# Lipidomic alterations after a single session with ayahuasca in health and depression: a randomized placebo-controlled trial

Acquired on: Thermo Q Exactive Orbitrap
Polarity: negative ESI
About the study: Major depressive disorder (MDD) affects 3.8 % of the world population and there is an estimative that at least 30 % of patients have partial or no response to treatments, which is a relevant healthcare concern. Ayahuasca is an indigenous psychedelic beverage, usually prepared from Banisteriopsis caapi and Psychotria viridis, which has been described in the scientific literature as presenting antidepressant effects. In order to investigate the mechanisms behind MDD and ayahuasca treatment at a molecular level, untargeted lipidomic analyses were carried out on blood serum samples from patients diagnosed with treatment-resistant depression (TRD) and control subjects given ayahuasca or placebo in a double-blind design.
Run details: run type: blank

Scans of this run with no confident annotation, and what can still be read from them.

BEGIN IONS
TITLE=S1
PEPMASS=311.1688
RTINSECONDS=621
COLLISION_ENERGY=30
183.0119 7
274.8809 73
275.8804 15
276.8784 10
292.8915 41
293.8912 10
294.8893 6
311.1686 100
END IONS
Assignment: Likely formula C17H28O3S ([M-H]-, ion C17H27O3S-). Some main peaks are unassigned, so the spectrum may be mixed. The spectrum may be mixed.

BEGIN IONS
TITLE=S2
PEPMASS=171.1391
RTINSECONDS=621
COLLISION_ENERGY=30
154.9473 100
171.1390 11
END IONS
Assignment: Likely formula C10H20O2 ([M-H]-, ion C10H19O2-). Some main peaks are unassigned, so the spectrum may be mixed.

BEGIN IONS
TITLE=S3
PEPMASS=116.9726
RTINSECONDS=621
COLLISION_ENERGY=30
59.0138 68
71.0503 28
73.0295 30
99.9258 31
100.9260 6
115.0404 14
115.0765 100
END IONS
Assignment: Not annotated.

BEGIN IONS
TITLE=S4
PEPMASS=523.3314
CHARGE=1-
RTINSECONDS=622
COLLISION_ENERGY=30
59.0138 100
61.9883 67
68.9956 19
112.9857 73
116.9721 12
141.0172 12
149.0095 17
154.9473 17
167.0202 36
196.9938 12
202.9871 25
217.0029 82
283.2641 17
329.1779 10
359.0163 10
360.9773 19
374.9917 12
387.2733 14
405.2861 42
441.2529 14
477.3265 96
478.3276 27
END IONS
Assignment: Losses from the precursor: CH2O2 to 477.3265. Fragments with one fitting formula: 59.0138 C2H3O2-.

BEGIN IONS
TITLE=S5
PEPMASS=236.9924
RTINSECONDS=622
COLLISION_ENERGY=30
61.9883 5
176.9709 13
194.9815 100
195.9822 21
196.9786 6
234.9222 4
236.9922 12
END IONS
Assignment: Likely inorganic or metal-containing ion.

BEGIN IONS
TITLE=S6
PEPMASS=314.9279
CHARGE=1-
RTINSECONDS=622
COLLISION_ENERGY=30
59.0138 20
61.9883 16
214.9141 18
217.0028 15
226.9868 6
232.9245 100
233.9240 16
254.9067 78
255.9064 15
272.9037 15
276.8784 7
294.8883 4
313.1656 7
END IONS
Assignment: Likely inorganic or metal-containing ion.

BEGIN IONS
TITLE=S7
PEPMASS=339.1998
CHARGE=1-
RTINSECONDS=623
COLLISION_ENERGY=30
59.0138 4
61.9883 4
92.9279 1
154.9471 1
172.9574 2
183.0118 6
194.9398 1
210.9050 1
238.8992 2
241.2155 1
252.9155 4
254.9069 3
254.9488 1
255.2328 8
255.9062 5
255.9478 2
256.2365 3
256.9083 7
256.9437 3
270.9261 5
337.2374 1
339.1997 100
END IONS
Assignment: Tentative composition C19H31O3S-. This spectrum alone may not be enough to confirm it.

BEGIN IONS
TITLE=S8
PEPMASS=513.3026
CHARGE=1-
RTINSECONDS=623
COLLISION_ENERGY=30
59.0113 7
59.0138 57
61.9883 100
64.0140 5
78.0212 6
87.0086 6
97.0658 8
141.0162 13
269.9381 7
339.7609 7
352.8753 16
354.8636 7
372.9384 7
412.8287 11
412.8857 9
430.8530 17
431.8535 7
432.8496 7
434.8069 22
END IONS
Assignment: Fragments with one fitting formula: 97.0658 C6H9O-, 87.0086 C3H3O3-, 59.0138 C2H3O2-. Ranked ion formulas (unconfirmed): C22H45N2O11- 0.08.

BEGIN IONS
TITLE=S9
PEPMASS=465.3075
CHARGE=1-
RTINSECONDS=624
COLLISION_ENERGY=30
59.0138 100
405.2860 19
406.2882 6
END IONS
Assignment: Losses from the precursor: C2H4O2 to 405.2860. Ranked ion formulas (unconfirmed): C23H45O9- 0.77. If C23H45O9-: assigned ions: 405.2860 C21H41O7-, 59.0138 C2H3O2-.

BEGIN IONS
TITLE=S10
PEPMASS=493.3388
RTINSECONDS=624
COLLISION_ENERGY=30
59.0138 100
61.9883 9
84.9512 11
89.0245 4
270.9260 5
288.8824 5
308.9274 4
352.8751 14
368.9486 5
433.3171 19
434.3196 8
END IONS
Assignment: Losses from the precursor: C2H4O2 to 433.3171. Fragments with one fitting formula: 59.0138 C2H3O2-. Ranked ion formulas (unconfirmed): C25H49O9- 0.45.

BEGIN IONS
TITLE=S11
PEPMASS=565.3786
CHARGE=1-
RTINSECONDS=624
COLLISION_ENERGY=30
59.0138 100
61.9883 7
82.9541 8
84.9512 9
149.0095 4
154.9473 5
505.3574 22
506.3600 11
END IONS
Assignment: Losses from the precursor: C2H4O2 to 505.3574. Fragments with one fitting formula: 59.0138 C2H3O2-.

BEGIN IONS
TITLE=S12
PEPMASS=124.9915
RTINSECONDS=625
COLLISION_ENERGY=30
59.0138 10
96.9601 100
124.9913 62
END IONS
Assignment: [M-H]- of C2H6O4S, probably Ethyl sulfate, CCOS(=O)(=O)O.
Candidates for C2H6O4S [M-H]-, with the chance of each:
88% Ethyl sulfate, CCOS(=O)(=O)O
12% other
Fragment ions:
59.0138 C2H3O2- (loss of H2O2S)
96.9601 HO4S- hydrogen sulfate
124.9913 precursor

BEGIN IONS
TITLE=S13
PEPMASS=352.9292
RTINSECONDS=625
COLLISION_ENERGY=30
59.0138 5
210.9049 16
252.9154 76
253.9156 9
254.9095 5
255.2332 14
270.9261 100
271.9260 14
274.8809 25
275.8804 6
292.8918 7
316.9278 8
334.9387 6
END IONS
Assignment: Likely inorganic or metal-containing ion.

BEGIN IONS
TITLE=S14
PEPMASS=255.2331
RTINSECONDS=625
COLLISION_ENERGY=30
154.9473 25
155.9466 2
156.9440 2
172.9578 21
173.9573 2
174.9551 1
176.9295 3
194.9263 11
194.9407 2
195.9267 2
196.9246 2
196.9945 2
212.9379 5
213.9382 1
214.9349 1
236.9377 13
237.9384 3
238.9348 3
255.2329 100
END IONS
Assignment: Ion formula C16H31O2-; adduct and structure open.

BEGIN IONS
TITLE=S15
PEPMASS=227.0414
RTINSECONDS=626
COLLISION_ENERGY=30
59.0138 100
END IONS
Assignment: Fragments with one fitting formula: 59.0138 C2H3O2-. Ranked ion formulas (unconfirmed): C6H11O9- 0.47.
